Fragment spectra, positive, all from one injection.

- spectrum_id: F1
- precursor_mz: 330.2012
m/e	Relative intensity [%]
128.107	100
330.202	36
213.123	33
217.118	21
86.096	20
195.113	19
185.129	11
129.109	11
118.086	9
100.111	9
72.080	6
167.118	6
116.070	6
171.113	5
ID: Likely formula C15H27N3O5 ([M+H]+, ion C15H28N3O5+). Estimated probability 0.85. It comes off at 4.2 min.
Peak assignments: 72.080 C4H10N+; 86.096 C5H12N+; 100.111 C6H14N+; 116.070 C5H10NO2+; 118.086 C5H12NO2+; 128.107 C7H14NO+; 167.118 C9H15N2O+; 171.113 C8H15N2O2+; 185.129 C9H17N2O2+; 195.113 C10H15N2O2+; 213.123 C10H17N2O3+; 217.118 C9H17N2O4+; 330.202 C15H28N3O5+ precursor

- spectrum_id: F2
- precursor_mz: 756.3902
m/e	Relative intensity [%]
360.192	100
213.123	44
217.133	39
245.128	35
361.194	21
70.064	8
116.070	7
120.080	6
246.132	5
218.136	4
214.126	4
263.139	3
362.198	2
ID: Ion formula probably C37H54N7O10+. Estimated probability 0.89. It comes off at 4.0 min.
Peak assignments: 116.070 C5H10NO2+; 120.080 C8H10N+; 213.123 C10H17N2O3+; 217.133 C13H17N2O+; 245.128 C14H17N2O2+

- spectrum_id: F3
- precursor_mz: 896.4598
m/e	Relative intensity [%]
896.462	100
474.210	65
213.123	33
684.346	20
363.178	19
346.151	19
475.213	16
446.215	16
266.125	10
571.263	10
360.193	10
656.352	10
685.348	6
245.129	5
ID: Ion formula probably C42H62N11O11+. Estimated probability 0.56. It comes off at 4.3 min.
Peak assignments: 213.123 C10H17N2O3+; 245.129 C14H17N2O2+; 266.125 C11H16N5O3+; 446.215 C20H28N7O5+; 896.462 C42H62N11O11+ precursor

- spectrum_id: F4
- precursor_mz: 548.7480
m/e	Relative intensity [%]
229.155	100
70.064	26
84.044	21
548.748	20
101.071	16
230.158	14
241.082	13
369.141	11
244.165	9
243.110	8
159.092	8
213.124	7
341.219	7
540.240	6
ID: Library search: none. No formula scored well. Low-mass fragments fit 101.071 C4H9N2O+, 84.044 C4H6NO+. It comes off at 4.0 min.

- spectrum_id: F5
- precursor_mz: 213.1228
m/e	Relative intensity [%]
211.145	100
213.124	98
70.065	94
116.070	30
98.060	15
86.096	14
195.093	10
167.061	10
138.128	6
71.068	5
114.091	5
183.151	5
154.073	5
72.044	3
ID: Likely formula C10H16N2O3 ([M+H]+, ion C10H17N2O3+). Estimated probability 0.98. It comes off at 4.2 min.
Peak assignments: 70.065 C4H8N+; 86.096 C5H12N+; 98.060 C5H8NO+; 114.091 C6H12NO+ (loss of C4H5NO2); 116.070 C5H10NO2+ (loss of C5H7NO); 138.128 C9H16N+ (loss of CHNO3); 213.124 C10H17N2O3+ precursor
Structure candidates for C10H16N2O3 [M+H]+, most likely first: Pro-Pro, O=C(O)C1CCCN1C(=O)C1CCCN1 (49%); something else (51%)

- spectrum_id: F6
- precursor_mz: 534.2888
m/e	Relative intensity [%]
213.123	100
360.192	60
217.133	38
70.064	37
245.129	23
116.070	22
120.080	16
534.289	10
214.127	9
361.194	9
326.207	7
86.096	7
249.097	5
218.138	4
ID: Likely formula C26H39N5O7 ([M+H]+, ion C26H40N5O7+). This scan alone may not settle the call. Estimated probability 0.82. It comes off at 4.1 min.
Peak assignments: 70.064 C4H8N+; 86.096 C5H12N+; 116.070 C5H10NO2+; 120.080 C8H10N+; 213.123 C10H17N2O3+; 217.133 C13H17N2O+; 245.129 C14H17N2O2+; 326.207 C16H28N3O4+; 360.192 C19H26N3O4+; 534.289 C26H40N5O7+ precursor

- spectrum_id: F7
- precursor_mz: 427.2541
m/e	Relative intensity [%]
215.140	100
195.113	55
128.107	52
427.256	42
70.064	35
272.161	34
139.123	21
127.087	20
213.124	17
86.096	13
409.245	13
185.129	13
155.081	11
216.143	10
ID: Likely formula C20H34N4O6 ([M+H]+, ion C20H35N4O6+). Class: Polypeptides. Estimated probability 0.87. It comes off at 4.1 min.
Peak assignments: 70.064 C4H8N+; 86.096 C5H12N+; 127.087 C6H11N2O+; 128.107 C7H14NO+; 139.123 C8H15N2+; 155.081 C7H11N2O2+; 185.129 C9H17N2O2+; 195.113 C10H15N2O2+; 427.256 C20H35N4O6+ precursor
Structure candidates for C20H34N4O6 [M+H]+, most likely first: CC(=O)NC(CC(C)C)C(=O)NCC(=O)N1CCCC1C(=O)NC(C(=O)O)C(C)C (in silico) (12%); something else (88%)

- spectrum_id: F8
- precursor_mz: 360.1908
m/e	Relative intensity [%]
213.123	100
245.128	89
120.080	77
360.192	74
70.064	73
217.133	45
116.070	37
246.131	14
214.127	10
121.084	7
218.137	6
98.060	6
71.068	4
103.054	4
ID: Likely Phe-Pro-Pro, NC(Cc1ccccc1)C(=O)N1CCCC1C(=O)N1CCCC1C(=O)O or a close isomer (C19H25N3O4, [M+H]+). Estimated probability 0.75. It comes off at 4.3 min.
Peak assignments: 70.064 C4H8N+; 98.060 C5H8NO+; 103.054 C8H7+; 116.070 C5H10NO2+; 120.080 C8H10N+; 213.123 C10H17N2O3+; 217.133 C13H17N2O+; 245.128 C14H17N2O2+; 360.192 C19H26N3O4+ precursor
Structure candidates for C19H25N3O4 [M+H]+, most likely first: Phe-Pro-Pro, NC(Cc1ccccc1)C(=O)N1CCCC1C(=O)N1CCCC1C(=O)O (75%); something else (25%)

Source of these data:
Source: Burkholderia thailandensis
Acquired on: impact II
Preparation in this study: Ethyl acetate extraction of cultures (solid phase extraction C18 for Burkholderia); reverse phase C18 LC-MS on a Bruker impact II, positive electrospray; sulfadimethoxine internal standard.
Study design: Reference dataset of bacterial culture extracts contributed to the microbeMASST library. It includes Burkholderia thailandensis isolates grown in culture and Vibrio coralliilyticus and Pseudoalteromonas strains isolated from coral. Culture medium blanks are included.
Sample metadata: material: bacterial culture extract; extract: ethyl acetate (100%)
Tags: microbeMAAST, Burkholderia, Virbrio
